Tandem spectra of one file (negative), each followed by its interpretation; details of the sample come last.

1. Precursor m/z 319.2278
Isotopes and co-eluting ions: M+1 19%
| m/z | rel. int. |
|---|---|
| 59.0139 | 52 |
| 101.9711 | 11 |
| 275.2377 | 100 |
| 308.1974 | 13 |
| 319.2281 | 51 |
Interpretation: Ion C20H31O3-, likely [M-H]- of C20H32O3; structure open. Elutes at 212 s. CE 30.
Annotated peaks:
- m/z 319.2281 C20H31O3- precursor
- m/z 275.2377 C19H31O- (loss of CO2)
- m/z 59.0139 C2H3O2-

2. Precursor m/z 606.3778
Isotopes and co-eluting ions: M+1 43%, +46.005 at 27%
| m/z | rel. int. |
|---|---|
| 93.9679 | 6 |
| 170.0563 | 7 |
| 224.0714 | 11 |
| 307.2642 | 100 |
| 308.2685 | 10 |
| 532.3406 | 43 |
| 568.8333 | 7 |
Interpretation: A weak lead: LPC 20:2, C28H54NO7P, [M+CH3COO]-. Elutes at 213 s. CE 30.
Annotated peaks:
- m/z 532.3406 C27H51NO7P- (loss of C3H6O2)
- m/z 307.2642 C20H35O2-
- m/z 224.0714 C14H10NO2-

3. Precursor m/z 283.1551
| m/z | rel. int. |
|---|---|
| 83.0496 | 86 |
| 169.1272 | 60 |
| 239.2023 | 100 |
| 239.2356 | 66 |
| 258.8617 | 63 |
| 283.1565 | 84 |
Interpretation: Ion formula probably C15H23O5-. This scan alone may not settle the call. The spectrum may be mixed. Elutes at 213 s. CE 30.

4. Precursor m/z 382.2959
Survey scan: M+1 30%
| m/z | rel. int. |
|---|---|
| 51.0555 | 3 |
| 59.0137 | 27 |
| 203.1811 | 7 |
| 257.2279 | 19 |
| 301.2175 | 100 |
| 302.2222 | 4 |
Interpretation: The ion is C22H40NO4-. This scan alone may not settle the call. Elutes at 213 s. CE 30.
Annotated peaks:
- m/z 301.2175 C20H29O2- (loss of C2H11NO2)
- m/z 257.2279 C19H29-
- m/z 203.1811 C15H23-
- m/z 59.0137 C2H3O2-

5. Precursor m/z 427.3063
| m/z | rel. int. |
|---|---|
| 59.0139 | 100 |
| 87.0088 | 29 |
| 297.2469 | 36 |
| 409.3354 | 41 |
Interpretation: Ion formula probably C24H43O6-. The spectrum may be mixed. Elutes at 213 s. CE 30.
Annotated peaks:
- m/z 87.0088 C3H3O3-
- m/z 59.0139 C2H3O2-

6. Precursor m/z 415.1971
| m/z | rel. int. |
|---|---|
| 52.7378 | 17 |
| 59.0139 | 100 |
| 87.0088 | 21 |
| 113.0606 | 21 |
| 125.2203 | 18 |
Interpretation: The ion is C20H31O9-. The spectrum may be mixed. Elutes at 213 s. CE 30.
Annotated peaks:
- m/z 113.0606 C6H9O2-
- m/z 87.0088 C3H3O3-
- m/z 59.0139 C2H3O2-

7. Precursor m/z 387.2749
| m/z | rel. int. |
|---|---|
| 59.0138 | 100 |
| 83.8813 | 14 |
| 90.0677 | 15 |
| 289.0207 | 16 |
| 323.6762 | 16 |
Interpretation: Ion formula probably C21H39O6-. The spectrum may be mixed. Elutes at 213 s. CE 30.
Annotated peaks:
- m/z 59.0138 C2H3O2-

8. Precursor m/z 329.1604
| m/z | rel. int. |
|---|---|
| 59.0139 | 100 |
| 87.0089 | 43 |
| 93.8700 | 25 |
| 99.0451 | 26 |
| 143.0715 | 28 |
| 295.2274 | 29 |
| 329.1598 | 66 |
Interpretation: Ion formula probably C16H25O7-. This scan alone may not settle the call. The spectrum may be mixed. Elutes at 214 s. CE 30.
Annotated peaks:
- m/z 329.1598 C16H25O7- precursor
- m/z 143.0715 C7H11O3-
- m/z 99.0451 C5H7O2-
- m/z 87.0089 C3H3O3-
- m/z 59.0139 C2H3O2-

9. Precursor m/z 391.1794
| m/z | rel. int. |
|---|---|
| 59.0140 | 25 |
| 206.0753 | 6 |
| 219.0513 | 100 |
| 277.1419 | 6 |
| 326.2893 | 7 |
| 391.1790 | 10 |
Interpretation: Candidate ion formulas, none certain: C18H31O7S- (66% of fragment height). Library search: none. Elutes at 214 s. CE 30.

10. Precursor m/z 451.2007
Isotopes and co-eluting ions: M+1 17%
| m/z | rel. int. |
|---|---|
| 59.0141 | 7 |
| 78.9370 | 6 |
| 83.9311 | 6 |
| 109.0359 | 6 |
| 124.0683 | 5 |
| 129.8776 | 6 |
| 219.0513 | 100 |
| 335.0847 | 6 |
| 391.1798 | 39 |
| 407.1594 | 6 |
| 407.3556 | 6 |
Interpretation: Precursor loses C2H4O2 to 391.1798. Candidate ion formulas, none certain: C20H37O7P2- (50% of fragment height). The first would be C20H38O7P2 as [M-H]-. If C20H37O7P2-: fragments: 391.1798 C18H33O5P2-, 59.0141 C2H3O2-. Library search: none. Elutes at 214 s. CE 30.

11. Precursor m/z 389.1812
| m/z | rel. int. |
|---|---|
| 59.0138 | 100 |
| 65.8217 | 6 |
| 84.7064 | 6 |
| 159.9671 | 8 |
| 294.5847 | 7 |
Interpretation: The ion is C18H29O9-. This scan alone may not settle the call. The spectrum may be mixed. Elutes at 214 s. CE 30.
Annotated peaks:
- m/z 59.0138 C2H3O2-

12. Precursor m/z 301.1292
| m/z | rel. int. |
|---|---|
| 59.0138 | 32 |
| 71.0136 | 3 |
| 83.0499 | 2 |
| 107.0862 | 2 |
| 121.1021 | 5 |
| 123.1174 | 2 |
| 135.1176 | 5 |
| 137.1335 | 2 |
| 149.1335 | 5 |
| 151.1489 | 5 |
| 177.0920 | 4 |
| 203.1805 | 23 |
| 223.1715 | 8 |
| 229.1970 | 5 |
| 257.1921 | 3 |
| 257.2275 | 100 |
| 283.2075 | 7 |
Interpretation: The ion is C14H21O7-. This scan alone may not settle the call. The spectrum may be mixed. Elutes at 214 s. CE 30.

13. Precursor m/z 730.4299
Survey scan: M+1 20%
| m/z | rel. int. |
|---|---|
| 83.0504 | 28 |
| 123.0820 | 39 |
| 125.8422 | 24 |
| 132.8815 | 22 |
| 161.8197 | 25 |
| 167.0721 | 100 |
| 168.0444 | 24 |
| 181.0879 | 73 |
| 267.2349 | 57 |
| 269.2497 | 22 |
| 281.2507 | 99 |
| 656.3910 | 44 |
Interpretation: No confident formula. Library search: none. Elutes at 214 s. CE 30.

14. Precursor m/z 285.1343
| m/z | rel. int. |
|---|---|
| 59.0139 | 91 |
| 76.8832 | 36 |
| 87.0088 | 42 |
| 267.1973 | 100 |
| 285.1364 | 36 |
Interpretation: Ion formula probably C14H21O6-. This scan alone may not settle the call. The spectrum may be mixed. Elutes at 214 s. CE 30.

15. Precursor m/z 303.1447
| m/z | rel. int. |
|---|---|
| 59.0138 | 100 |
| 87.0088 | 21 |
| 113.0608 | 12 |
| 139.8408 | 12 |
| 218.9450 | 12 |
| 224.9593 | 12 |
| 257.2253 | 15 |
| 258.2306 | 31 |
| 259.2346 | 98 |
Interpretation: Ion formula probably C14H23O7-. This scan alone may not settle the call. The spectrum may be mixed. Elutes at 214 s. CE 30.

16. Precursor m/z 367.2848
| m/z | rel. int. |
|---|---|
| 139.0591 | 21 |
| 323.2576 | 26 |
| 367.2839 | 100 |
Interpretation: The ion is C22H39O4-. This scan alone may not settle the call. The spectrum may be mixed. Elutes at 214 s. CE 30.

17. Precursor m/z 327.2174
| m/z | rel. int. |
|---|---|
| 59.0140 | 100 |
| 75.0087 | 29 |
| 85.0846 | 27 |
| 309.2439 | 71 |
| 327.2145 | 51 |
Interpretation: Ion formula probably C18H31O5-. This scan alone may not settle the call. The spectrum may be mixed. Elutes at 214 s. CE 30.
Annotated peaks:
- m/z 327.2145 C18H31O5- precursor
- m/z 75.0087 C2H3O3-
- m/z 59.0140 C2H3O2-

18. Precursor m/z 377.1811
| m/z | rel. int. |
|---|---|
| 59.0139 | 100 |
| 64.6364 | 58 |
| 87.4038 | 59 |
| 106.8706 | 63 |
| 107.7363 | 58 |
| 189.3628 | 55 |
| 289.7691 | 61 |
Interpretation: Ion formula probably C17H29O9-. Much of the strong signal is not assigned to this ion. The spectrum may be mixed. Elutes at 214 s. CE 30.

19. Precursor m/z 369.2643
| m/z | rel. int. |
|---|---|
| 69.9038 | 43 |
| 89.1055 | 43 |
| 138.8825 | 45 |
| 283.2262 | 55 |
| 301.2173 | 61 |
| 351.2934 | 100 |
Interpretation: Ion formula probably C21H37O5-. This scan alone may not settle the call. The spectrum may be mixed. Elutes at 214 s. CE 30.

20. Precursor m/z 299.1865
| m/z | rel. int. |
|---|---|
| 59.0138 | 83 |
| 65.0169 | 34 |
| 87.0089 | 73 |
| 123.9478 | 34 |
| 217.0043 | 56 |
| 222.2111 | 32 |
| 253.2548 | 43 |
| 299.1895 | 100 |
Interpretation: Ion formula probably C16H27O5-. This scan alone may not settle the call. The spectrum may be mixed. Elutes at 214 s. CE 30.

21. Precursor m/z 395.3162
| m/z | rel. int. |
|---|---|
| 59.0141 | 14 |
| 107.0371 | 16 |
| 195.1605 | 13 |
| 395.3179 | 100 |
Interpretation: Ion formula probably C24H43O4-. This scan alone may not settle the call. The spectrum may be mixed. Elutes at 215 s. CE 30.

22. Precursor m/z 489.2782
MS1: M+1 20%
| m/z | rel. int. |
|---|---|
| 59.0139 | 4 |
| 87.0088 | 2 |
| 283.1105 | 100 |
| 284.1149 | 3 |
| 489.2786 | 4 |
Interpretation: Ion C28H42O5P-, likely [M-H]- of C28H43O5P; structure open. This scan alone may not settle the call. Elutes at 215 s. CE 30.
Annotated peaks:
- m/z 489.2786 C28H42O5P- precursor
- m/z 283.1105 C14H20O4P-

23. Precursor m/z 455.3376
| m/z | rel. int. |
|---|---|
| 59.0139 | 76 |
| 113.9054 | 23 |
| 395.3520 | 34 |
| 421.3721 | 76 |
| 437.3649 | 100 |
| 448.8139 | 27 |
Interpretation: Ion formula probably C26H47O6-. This ion alone may not settle the call. Much of the strong signal is not assigned to this ion. The spectrum may be mixed. Elutes at 215 s. CE 30.

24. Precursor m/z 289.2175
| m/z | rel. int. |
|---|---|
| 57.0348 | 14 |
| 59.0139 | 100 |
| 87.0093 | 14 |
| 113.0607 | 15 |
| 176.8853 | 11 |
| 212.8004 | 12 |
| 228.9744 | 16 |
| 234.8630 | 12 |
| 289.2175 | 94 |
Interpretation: The ion is C19H29O2-. This scan alone may not settle the call. The spectrum may be mixed. Elutes at 215 s. CE 30.
Annotated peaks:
- m/z 289.2175 C19H29O2- precursor
- m/z 113.0607 C6H9O2-
- m/z 59.0139 C2H3O2-
- m/z 57.0348 C3H5O-

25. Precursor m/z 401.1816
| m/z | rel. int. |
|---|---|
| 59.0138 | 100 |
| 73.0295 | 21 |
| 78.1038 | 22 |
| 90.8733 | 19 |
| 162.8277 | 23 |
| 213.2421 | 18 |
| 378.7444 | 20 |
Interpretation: Ion formula probably C19H29O9-. This scan alone may not settle the call. The spectrum may be mixed. Elutes at 216 s. CE 30.
Annotated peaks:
- m/z 73.0295 C3H5O2-
- m/z 59.0138 C2H3O2-

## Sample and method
Mass spectrometer: Thermo Orbitrap ID-X Tribrid
Sample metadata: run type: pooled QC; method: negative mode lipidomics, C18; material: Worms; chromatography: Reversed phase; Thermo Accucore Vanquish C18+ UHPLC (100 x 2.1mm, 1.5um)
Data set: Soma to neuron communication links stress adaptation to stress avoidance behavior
